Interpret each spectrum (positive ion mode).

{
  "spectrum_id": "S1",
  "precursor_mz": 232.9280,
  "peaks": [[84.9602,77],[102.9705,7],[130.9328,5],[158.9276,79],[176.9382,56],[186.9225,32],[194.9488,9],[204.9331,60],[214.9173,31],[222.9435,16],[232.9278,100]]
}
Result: Likely inorganic or metal-containing ion. Retention time: 33 s.

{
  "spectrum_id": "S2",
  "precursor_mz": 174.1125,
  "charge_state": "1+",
  "peaks": [[84.0813,5,"C5H10N+ (loss of C3H6O3)"],[98.0968,3,"C6H12N+ (loss of C2H4O3)"],[100.0761,1,"C5H10NO+ (loss of C3H6O2)"],[114.0552,20,"C5H8NO2+ (loss of C3H8O)"],[114.0915,1,"C6H12NO+ (loss of C2H4O2)"],[116.1072,1,"C6H14NO+ (loss of C2H2O2)"],[126.0914,3,"C7H12NO+ (loss of CH4O2)"],[128.0706,1],[142.1225,1],[156.0675,1],[156.1020,6,"C8H14NO2+ (loss of H2O)"],[156.1382,7],[174.1125,100,"C8H16NO3+ precursor"]]
}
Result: Likely formula C8H15NO3 ([M+H]+, ion C8H16NO3+). Retention time: 39 s.

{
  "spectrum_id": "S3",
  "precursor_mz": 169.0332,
  "peaks": [[83.0222,12],[84.0813,3],[84.9603,25],[102.9707,6],[105.0372,3],[109.0651,7],[109.0763,5],[120.9811,3],[123.0809,5],[123.0920,13],[124.0064,4],[124.1122,5],[127.0501,5],[128.0194,4],[151.0867,7],[151.0978,3],[152.0067,100,"C3H3N3NaO3+ (loss of NH3)"],[169.0336,11,"C3H6N4NaO3+ precursor"]]
}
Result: Ion formula probably C3H6N4NaO3+. This spectrum alone may not be enough to confirm it. Retention time: 40 s.
Possible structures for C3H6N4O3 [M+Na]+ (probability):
- 0.52 Triuret, NC(=O)NC(=O)NC(N)=O
- 0.48 other

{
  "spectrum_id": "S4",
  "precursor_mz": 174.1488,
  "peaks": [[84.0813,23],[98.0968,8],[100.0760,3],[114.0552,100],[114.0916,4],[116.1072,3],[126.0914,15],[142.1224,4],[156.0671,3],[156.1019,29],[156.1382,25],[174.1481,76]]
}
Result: Likely formula C9H19NO2 ([M+H]+, ion C9H20NO2+). Retention time: 41 s.

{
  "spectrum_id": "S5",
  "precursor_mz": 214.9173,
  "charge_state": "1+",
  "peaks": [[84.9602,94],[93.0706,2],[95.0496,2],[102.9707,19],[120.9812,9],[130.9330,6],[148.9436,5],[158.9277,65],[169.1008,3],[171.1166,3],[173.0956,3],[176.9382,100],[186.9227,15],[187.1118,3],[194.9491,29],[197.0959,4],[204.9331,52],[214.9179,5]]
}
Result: Likely inorganic or metal-containing ion. Retention time: 48 s.

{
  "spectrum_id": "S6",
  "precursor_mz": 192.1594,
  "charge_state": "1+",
  "peaks": [[98.0968,29,"C6H12N+ (loss of C3H10O3)"],[100.0398,17],[103.0393,44,"C4H7O3+ (loss of C5H15N)"],[105.0039,7],[114.0551,12],[116.0706,12],[116.1072,13,"C6H14NO+ (loss of C3H8O2)"],[118.0501,47],[122.0603,9],[136.0756,5],[145.9603,11],[146.0962,6],[156.1382,22,"C9H18NO+ (loss of 2 H2O)"],[164.0817,6],[174.0918,8],[174.1488,72,"C9H20NO2+ (loss of H2O)"],[175.0862,5],[192.1595,100,"C9H22NO3+ precursor"]]
}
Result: [M+H]+ of C9H21NO3; best candidate, uncertain: Triisopropanolamine, CC(O)CN(CC(C)O)CC(C)O. Retention time: 51 s.
Possible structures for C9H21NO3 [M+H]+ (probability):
- 0.57 Triisopropanolamine, CC(O)CN(CC(C)O)CC(C)O
- 0.43 other

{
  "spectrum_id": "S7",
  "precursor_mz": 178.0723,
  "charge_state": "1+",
  "peaks": [[91.0546,1],[106.0405,1,"C5H4N3+ (loss of C2H4N2O)"],[114.0917,1],[119.0494,2],[133.0509,14,"C6H5N4+ (loss of CH3NO)"],[135.0667,1,"C6H7N4+ (loss of HNCO)"],[136.0755,1],[137.0457,1,"C5H5N4O+ (loss of C2H3N)"],[150.0766,1],[150.0912,1],[151.0614,2,"C6H7N4O+ (loss of HCN)"],[160.0756,1],[160.0865,1],[160.1123,1],[161.0711,1],[165.0406,2],[172.9524,1],[178.0723,100,"C7H8N5O+ precursor"]]
}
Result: Ion formula probably C7H8N5O+. Another ion of the same compound would help confirm this. Retention time: 67 s.

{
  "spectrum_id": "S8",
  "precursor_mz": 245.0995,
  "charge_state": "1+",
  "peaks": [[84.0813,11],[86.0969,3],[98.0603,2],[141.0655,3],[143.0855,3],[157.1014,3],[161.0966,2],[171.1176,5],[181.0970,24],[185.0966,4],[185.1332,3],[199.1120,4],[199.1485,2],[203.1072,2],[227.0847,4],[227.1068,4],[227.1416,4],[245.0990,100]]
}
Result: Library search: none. No confident formula. Fragments with one fitting formula: 171.1176 C13H15+, 157.1014 C12H13+, 143.0855 C11H11+, 141.0655 C6H9N2O2+, 98.0603 C5H8NO+, 86.0969 C5H12N+, 84.0813 C5H10N+. Commonly read as 84.0813 (lysine or pipecolate immonium), though other structures fit. Retention time: 78 s.

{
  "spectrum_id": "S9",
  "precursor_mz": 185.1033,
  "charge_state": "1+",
  "peaks": [[79.0549,5],[83.0500,4,"C5H7O+ (loss of C2H6N4O)"],[84.9603,12],[86.0970,10,"C5H12N+ (loss of C2HN3O2)"],[93.0706,6],[97.0653,7],[111.0445,21],[121.1020,5],[125.0601,11],[125.1078,6],[139.0759,6],[140.0711,5],[140.1436,5],[143.9971,4],[157.1017,6],[169.0726,5,"C6H9N4O2+ (loss of CH4)"],[170.0797,100,"C6H10N4O2+•"],[185.1039,77,"C7H13N4O2+ precursor"]]
}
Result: Likely formula C7H12N4O2 ([M+H]+, ion C7H13N4O2+). Retention time: 87 s.

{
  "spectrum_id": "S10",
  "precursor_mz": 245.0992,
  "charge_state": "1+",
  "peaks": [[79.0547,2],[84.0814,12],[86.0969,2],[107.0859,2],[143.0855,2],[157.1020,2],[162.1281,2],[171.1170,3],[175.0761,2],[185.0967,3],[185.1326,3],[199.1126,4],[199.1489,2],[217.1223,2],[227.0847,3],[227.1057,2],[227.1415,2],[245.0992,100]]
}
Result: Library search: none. No confident formula. Fragments with one fitting formula: 171.1170 C13H15+, 157.1020 C12H13+, 143.0855 C11H11+, 107.0859 C8H11+, 79.0547 C6H7+. Retention time: 98 s.

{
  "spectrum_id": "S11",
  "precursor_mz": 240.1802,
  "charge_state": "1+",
  "peaks": [[87.0446,5,"C4H7O2+ (loss of C6H19NO3)"],[89.0602,59,"C4H9O2+ (loss of C6H17NO3)"],[107.0706,5,"C4H11O3+ (loss of C6H15NO2)"],[133.0859,37],[151.0963,6,"C6H15O4+ (loss of C4H11NO)"],[177.1124,7,"C8H17O4+ (loss of C2H9NO)"],[195.1227,100,"C8H19O5+ (loss of C2H7N)"]]
}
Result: [M+NH4]+ of C10H22O5, probably 3,6,9,12-Tetraoxatetradecan-1-ol, CCOCCOCCOCCOCCO. Likely class: Organooxygen compounds. Retention time: 98 s.
Possible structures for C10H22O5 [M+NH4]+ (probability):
- 0.73 3,6,9,12-Tetraoxatetradecan-1-ol, CCOCCOCCOCCOCCO
- 0.27 other

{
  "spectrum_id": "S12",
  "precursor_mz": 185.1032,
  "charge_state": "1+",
  "peaks": [[81.0707,4],[83.0498,4],[84.0813,4],[84.9601,7],[86.0969,10,"C5H12N+ (loss of C2HN3O2)"],[93.0705,6],[97.0653,8],[107.0859,4],[111.0443,15],[121.1015,4],[125.0599,8],[126.0918,6],[139.0755,5],[157.1012,4],[167.0702,5],[169.0722,4],[170.0798,100,"C6H10N4O2+•"],[185.1038,77,"C7H13N4O2+ precursor"]]
}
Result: Likely formula C7H12N4O2 ([M+H]+, ion C7H13N4O2+). Retention time: 113 s.

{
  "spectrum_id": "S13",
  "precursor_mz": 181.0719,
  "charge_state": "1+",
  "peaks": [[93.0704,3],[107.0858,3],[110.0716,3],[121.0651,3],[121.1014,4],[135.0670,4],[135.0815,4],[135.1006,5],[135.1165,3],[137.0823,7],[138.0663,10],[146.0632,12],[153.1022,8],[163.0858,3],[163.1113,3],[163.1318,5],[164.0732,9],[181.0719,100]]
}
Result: Composition C7H9N4O2+; not identified further. A better scan would help confirm this. Retention time: 114 s.

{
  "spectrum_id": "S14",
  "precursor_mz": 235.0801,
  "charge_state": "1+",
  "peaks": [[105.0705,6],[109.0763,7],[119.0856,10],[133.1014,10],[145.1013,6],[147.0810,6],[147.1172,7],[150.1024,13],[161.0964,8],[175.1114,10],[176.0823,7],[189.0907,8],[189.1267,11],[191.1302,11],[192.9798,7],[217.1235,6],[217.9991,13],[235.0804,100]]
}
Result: Composition C8H12N4NaO3+; not identified further. Another ion of the same compound would help confirm this. Retention time: 118 s.

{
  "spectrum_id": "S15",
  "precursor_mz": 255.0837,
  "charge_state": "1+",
  "peaks": [[84.0815,1],[93.0705,1],[100.0761,2],[109.0262,5,"C4H6NaO2+ (loss of C6H10O4)"],[109.0653,1],[110.0604,1],[121.0650,1],[123.0807,1],[127.0871,1],[133.0760,2],[138.0296,4],[149.0962,1],[169.0471,36,"C6H10NaO4+ (loss of C4H6O2)"],[180.0769,4],[198.0878,3],[209.1313,1],[213.0697,3],[255.0838,100,"C10H16NaO6+ precursor"]]
}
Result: Likely formula C10H16O6 ([M+Na]+, ion C10H16NaO6+). Retention time: 125 s.

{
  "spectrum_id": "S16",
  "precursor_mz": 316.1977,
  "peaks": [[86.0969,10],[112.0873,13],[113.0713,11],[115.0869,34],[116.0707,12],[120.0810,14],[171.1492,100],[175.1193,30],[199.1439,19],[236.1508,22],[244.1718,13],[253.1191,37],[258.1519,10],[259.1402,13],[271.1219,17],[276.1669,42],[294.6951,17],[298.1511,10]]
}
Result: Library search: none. Tentative formulas, best first: C13H26N5O4+ (score 0.17, explains 66%). Fragments with one fitting formula: 171.1492 C9H19N2O+, 116.0707 C5H10NO2+, 115.0869 C5H11N2O+, 113.0713 C5H9N2O+, 112.0873 C5H10N3+, 86.0969 C5H12N+. Retention time: 130 s.

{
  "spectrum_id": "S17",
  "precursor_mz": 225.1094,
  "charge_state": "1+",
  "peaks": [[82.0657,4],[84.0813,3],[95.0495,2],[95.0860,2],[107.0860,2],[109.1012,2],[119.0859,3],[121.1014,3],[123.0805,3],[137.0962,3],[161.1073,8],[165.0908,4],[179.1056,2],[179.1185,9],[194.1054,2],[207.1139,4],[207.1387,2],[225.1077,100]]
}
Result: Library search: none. No confident formula. Fragments with one fitting formula: 161.1073 C10H13N2+, 109.1012 C8H13+, 95.0860 C7H11+. Retention time: 131 s.

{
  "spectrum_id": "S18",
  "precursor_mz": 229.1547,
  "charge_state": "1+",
  "peaks": [[86.0970,62,"C5H12N+ (loss of C6H9NO3)"],[109.1016,2],[116.0709,100,"C5H10NO2+ (loss of C6H11NO)"],[123.1169,2],[151.1119,2],[183.1158,2],[211.1432,3],[229.1545,29,"C11H21N2O3+ precursor"]]
}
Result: [M+H]+ of C11H20N2O3; a weak lead is H-Ile-Pro-OH, CCC(C)C(N)C(=O)N1CCCC1C(=O)O or something close to it. Likely class: Carboxylic acids and derivatives. Retention time: 131 s.
Possible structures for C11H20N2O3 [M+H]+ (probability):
- 0.18 H-Ile-Pro-OH, CCC(C)C(N)C(=O)N1CCCC1C(=O)O
- 0.14 Leucylproline, CC(C)CC(N)C(=O)N1CCCC1C(=O)O
- 0.68 other

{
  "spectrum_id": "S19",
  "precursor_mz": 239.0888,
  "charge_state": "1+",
  "peaks": [[89.0603,5,"C4H9O2+ (loss of C6H7NaO3)"],[97.0651,2,"C6H9O+ (loss of C4H7NaO4)"],[109.1013,2,"C8H13+ (loss of C2H3NaO5)"],[116.0707,2],[119.0854,3,"C9H11+ (loss of CH5NaO5)"],[133.1012,3],[135.0805,3,"C9H11O+ (loss of CH5NaO4)"],[137.0961,2,"C9H13O+ (loss of CH3NaO4)"],[151.0754,2,"C9H11O2+ (loss of CH5NaO3)"],[161.0960,4],[165.0908,3,"C10H13O2+ (loss of H3NaO3)"],[175.1112,3],[179.1065,4],[211.0389,3],[221.0783,52,"C10H14NaO4+ (loss of H2O)"],[221.1144,3],[221.1299,4],[239.0885,100,"C10H16NaO5+ precursor"]]
}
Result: Ion formula probably C10H16NaO5+. Retention time: 135 s.

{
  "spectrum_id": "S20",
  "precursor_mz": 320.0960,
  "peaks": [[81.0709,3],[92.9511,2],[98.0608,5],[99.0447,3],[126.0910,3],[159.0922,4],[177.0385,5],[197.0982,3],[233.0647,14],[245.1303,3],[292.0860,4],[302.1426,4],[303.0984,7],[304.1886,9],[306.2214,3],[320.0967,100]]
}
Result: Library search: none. No confident formula. Fragments with one fitting formula: 99.0447 C5H7O2+, 98.0608 C5H8NO+. Retention time: 139 s.

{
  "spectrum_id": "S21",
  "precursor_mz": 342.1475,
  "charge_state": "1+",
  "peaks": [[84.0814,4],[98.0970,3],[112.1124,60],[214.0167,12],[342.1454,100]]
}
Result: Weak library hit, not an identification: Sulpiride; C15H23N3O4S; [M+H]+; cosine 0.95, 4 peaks. Tentative formulas, best first: C15H24N3O4S+ (score 0.61, explains 94%). The first would be C15H23N3O4S as [M+H]+. If C15H24N3O4S+: main product ions: 214.0167 C8H8NO4S+, 112.1124 C7H14N+, 98.0970 C6H12N+, 84.0814 C5H10N+. Retention time: 142 s.

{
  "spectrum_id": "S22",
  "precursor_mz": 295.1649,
  "peaks": [[120.0809,2,"C8H10N+ (loss of C7H13NO4)"],[150.0774,16],[161.1072,31,"C10H13N2+ (loss of C5H10O4)"],[166.0859,1],[295.1650,100,"C15H23N2O4+ precursor"]]
}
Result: Composition C15H23N2O4+; not identified further. A better scan would help confirm this. Retention time: 181 s.

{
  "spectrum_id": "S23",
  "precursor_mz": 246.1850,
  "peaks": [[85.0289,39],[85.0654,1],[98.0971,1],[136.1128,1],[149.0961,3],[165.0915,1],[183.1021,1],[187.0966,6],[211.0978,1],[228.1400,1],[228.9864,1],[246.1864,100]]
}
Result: Composition C16H24NO+; not identified further. Another ion of the same compound would help confirm this. Retention time: 193 s.

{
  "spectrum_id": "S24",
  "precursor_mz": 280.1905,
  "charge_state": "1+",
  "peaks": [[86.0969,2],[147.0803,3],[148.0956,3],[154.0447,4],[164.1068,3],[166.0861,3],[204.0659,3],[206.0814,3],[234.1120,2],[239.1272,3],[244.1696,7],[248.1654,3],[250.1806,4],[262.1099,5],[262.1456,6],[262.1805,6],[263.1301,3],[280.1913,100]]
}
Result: Likely formula C16H25NO3 ([M+H]+, ion C16H26NO3+). Retention time: 202 s.

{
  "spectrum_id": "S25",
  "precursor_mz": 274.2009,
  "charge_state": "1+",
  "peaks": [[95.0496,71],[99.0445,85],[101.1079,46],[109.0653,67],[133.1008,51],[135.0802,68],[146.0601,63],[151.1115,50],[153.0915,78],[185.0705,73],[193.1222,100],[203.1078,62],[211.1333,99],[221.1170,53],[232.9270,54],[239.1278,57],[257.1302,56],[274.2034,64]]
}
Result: Ion formula probably C14H28NO4+. Retention time: 207 s.

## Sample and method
Source given for the study: environmental samples
Instrument: Q Exactive
Preparation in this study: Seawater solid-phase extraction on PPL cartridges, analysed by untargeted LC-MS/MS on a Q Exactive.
Material: coastal sea water DOM
Extract: PPL solid-phase extraction
Dataset: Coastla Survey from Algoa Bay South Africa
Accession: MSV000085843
